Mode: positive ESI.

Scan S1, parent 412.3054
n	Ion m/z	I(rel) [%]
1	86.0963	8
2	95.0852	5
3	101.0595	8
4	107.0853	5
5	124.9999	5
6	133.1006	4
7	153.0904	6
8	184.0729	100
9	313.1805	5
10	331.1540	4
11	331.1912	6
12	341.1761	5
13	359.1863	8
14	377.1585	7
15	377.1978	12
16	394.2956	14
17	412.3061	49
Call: Losses from the precursor: H2O to 394.2956. Fragments with one fitting formula: 107.0853 C8H11+, 101.0595 C5H9O2+, 86.0963 C5H12N+. RT 432 s.

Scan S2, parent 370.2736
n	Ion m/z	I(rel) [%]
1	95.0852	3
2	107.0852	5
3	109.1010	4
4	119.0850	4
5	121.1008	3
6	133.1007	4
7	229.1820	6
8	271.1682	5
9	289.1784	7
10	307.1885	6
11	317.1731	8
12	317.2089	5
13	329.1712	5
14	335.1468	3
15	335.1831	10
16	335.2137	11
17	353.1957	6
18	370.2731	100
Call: Fragments with one fitting formula: 119.0850 C9H11+, 109.1010 C8H13+, 107.0852 C8H11+, 95.0852 C7H11+. RT 457 s.

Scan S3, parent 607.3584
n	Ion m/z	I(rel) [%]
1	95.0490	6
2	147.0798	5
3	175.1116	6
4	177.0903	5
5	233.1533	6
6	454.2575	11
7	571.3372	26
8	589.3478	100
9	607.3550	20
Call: Losses from the precursor: H2O to 589.3478, 2 H2O to 571.3372. Fragments with one fitting formula: 95.0490 C6H7O+. RT 490 s.

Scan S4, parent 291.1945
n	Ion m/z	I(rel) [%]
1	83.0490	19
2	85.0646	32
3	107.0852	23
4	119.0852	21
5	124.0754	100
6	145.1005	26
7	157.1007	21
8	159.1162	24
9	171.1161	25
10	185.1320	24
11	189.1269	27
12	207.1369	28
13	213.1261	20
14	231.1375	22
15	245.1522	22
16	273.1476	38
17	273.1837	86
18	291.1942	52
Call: Composition C18H27O3+; not identified further. Estimated probability 1.00. RT 402 s.
Peak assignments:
- 291.1942 precursor
- 273.1837 C18H25O2+
- 245.1522 C16H21O2+
- 231.1375 C15H19O2+
- 213.1261 C15H17O+
- 207.1369 C13H19O2+
- 189.1269 C13H17O+
- 185.1320 C14H17+
- 171.1161 C13H15+
- 159.1162 C12H15+
- 157.1007 C12H13+
- 119.0852 C9H11+
- 107.0852 C8H11+
- 85.0646 C5H9O+
- 83.0490 C5H7O+

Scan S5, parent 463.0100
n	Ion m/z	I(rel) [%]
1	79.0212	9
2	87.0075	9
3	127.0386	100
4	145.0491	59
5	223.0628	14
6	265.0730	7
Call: Fragments with one fitting formula: 145.0491 C6H9O4+, 127.0386 C6H7O3+, 87.0075 C3H3O3+. Formula candidates: C15H15N2O11S2+, score 0.08. RT 429 s.

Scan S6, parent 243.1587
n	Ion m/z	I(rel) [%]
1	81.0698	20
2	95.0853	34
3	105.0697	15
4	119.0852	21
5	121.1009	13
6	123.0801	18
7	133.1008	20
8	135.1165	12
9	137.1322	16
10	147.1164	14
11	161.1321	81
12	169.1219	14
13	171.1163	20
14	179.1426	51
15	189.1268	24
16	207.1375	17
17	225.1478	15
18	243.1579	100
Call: Tentatively the lipid FA 13:2;O2 (C13H22O4, [M+H]+). Estimated probability 0.51. RT 465 s.
Peak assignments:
- 243.1579 precursor
- 225.1478 C13H21O3+
- 207.1375 C13H19O2+
- 189.1268 C13H17O+
- 179.1426 C12H19O+
- 171.1163 C13H15+
- 169.1219 C10H17O2+
- 161.1321 C12H17+
- 147.1164 C11H15+
- 137.1322 C10H17+
- 135.1165 C10H15+
- 123.0801 C8H11O+
- 119.0852 C9H11+
- 105.0697 C8H9+
- 95.0853 C7H11+
- 81.0698 C6H9+

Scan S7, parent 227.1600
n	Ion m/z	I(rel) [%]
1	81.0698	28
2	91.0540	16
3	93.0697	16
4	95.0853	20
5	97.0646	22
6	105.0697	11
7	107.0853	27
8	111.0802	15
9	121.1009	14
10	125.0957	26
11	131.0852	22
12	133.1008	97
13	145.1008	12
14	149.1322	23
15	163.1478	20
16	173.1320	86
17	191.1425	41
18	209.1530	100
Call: No annotation. RT 487 s.

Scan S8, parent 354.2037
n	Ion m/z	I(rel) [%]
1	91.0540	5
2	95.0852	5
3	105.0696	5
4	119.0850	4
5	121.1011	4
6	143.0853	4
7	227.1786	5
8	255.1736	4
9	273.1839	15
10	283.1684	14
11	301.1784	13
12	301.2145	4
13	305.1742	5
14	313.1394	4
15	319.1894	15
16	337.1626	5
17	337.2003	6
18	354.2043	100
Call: Ion formula probably C20H29NNaO3+. This ion alone may not settle the call. Estimated probability 0.88. RT 506 s.
Peak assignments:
- 354.2043 precursor
- 337.2003 C20H28NNaO2+•
- 301.2145 C20H29O2+
- 301.1784 C19H25O3+
- 283.1684 C19H23O2+
- 273.1839 C18H25O2+
- 255.1736 C18H23O+
- 227.1786 C17H23+
- 143.0853 C11H11+
- 119.0850 C9H11+
- 105.0696 C8H9+
- 95.0852 C7H11+
- 91.0540 C7H7+
